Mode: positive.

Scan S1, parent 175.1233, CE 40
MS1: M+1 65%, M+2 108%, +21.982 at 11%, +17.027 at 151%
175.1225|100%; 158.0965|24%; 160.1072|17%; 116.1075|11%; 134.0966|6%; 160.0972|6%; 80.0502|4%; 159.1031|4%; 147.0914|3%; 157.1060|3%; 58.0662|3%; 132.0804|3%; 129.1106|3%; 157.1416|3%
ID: Losses from the precursor: NH3 to 158.0965, C2H4 to 147.0914. Low-mass fragments fit 159.1031 C8H15O3+, 80.0502 C5H6N+. Retention time: 14.9 min.

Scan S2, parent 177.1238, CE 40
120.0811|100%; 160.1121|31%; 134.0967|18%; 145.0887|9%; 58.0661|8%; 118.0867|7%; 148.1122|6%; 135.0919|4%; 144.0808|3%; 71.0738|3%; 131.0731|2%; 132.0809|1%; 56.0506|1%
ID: Low-mass fragments fit 118.0867 C5H12NO2+. The spectrum may be mixed. Retention time: 14.8 min.

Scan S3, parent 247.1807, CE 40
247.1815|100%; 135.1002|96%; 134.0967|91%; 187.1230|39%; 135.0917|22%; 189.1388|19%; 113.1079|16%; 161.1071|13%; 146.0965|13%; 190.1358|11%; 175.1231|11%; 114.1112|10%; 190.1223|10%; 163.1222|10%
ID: Best ion formula, uncertain: C15H23N2O+. This ion alone may not settle the call. The spectrum may be mixed. Retention time: 14.7 min.

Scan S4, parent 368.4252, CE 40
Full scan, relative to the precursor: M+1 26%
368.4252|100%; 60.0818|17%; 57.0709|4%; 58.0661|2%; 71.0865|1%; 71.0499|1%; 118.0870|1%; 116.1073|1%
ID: Assigned ions: 71.0865 C5H11+, 60.0818 C3H10N+, 58.0661 C3H8N+, 57.0709 C4H9+. [M]+ of C25H54N; probably docosyl(trimethyl)azanium, CCCCCCCCCCCCCCCCCCCCCC[N+](C)(C)C or a near isomer. Retention time: 14.7 min.
Ranked candidates for C25H54N [M]+: docosyl(trimethyl)azanium, CCCCCCCCCCCCCCCCCCCCCC[N+](C)(C)C 78%; none of these 22%

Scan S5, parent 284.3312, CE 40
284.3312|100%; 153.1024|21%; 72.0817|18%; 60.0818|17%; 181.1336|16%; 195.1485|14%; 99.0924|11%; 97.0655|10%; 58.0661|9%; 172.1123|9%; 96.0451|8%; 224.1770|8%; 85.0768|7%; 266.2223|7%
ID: Best ion formula, uncertain: C19H42N+. This spectrum alone may not be enough to confirm it. The spectrum may be mixed. Retention time: 14.7 min.

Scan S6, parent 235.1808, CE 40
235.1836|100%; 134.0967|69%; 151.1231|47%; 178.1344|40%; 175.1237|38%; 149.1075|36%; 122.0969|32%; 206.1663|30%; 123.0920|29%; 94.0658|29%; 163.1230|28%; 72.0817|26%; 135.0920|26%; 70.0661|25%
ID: Low-mass fragments fit 149.1075 C9H13N2+, 123.0920 C7H11N2+, 94.0658 C6H8N+. The spectrum may be mixed. Retention time: 14.7 min.

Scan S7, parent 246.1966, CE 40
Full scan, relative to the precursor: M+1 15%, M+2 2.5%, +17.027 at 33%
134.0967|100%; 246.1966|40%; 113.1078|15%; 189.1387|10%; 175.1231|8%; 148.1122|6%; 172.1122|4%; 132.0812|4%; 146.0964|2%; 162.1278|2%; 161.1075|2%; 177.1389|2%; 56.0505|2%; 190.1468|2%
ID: Ranked ion formulas (unconfirmed): C15H24N3+, score 0.80. Assuming C15H24N3+: assigned ions: 189.1387 C12H17N2+, 113.1078 C6H13N2+. Retention time: 14.8 min.

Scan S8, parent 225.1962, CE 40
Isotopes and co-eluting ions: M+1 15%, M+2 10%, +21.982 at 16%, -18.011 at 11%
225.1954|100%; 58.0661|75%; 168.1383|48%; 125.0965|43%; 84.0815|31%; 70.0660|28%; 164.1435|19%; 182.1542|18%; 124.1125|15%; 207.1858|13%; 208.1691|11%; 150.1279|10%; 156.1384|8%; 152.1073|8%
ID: Losses from the precursor: H2O to 207.1858. Low-mass fragments fit 125.0965 C8H13O+, 84.0815 C5H10N+, 70.0660 C4H8N+. Retention time: 14.7 min.

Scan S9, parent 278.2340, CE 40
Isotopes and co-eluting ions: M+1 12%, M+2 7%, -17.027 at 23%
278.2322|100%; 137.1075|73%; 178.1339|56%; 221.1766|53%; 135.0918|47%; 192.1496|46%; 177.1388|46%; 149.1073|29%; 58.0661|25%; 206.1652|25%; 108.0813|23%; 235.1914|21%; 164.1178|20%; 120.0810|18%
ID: Low-mass fragments fit 137.1075 C8H13N2+. Retention time: 14.8 min.

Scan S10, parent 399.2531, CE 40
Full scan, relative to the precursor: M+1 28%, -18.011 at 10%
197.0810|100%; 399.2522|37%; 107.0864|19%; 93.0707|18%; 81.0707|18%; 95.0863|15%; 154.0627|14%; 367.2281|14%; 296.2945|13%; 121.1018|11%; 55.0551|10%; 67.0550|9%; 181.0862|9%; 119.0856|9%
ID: Losses from the precursor: CH4O to 367.2281. Main product ions: 197.0810 C10H13O4+, 107.0864 C8H11+, 93.0707 C7H9+. Best ion formula, uncertain: C25H35O4+. Retention time: 14.6 min.
Ranked candidates for C25H34O4 [M+H]+: COC1=C(OC)C(=O)C(CCCCCCCCCCc2ccccc2)=C(C)C1=O 13%; none of these 87%

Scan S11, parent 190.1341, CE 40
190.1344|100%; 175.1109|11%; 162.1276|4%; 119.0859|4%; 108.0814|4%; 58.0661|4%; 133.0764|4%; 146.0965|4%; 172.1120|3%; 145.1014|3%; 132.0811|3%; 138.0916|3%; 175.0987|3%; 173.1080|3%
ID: Best ion formula, uncertain: C11H16N3+. The spectrum may be mixed. Retention time: 14.6 min.

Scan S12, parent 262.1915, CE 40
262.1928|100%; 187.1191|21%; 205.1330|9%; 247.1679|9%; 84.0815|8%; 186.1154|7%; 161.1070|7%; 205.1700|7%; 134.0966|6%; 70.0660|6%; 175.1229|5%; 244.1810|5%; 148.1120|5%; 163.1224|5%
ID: Low-mass fragments fit 84.0815 C5H10N+, 70.0660 C4H8N+. The spectrum may be mixed. Retention time: 14.7 min.

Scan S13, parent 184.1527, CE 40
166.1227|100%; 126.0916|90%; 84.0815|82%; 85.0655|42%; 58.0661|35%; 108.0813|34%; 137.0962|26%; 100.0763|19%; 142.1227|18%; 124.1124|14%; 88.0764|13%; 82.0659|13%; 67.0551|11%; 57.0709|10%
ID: Best ion formula, uncertain: C10H19N2O+. What was isolated is the M+1 isotope of that ion. The spectrum may be mixed. Retention time: 14.8 min.

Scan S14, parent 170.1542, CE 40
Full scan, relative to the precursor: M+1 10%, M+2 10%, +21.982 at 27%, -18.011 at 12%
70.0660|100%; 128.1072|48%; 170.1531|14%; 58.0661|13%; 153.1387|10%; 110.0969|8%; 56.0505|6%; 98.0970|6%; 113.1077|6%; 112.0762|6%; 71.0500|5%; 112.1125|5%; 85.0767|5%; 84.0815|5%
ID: Losses from the precursor: C3H6 to 128.1072. C10H20NO+; most likely C10H19NO as [M+H]+. No structure assigned. Retention time: 14.8 min.

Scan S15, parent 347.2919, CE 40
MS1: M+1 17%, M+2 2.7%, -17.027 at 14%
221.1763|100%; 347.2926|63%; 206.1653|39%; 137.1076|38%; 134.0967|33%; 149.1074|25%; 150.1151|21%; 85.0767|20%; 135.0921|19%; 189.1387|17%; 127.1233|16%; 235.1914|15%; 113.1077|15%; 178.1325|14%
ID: Low-mass fragments fit 137.1076 C8H13N2+, 127.1233 C7H15N2+, 85.0767 C4H9N2+. Retention time: 14.9 min.

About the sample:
Source: Mus musculus
Mass spectrometer: Thermo Q Exactive Plus Orbitrap
Run details: treatment: transverse aortic constriction; method: positive ion mode, reversed phase C18; time: 8 weeks post-surgery; material: heart; genotype: Fgf21 floxed control (wild type)
Project: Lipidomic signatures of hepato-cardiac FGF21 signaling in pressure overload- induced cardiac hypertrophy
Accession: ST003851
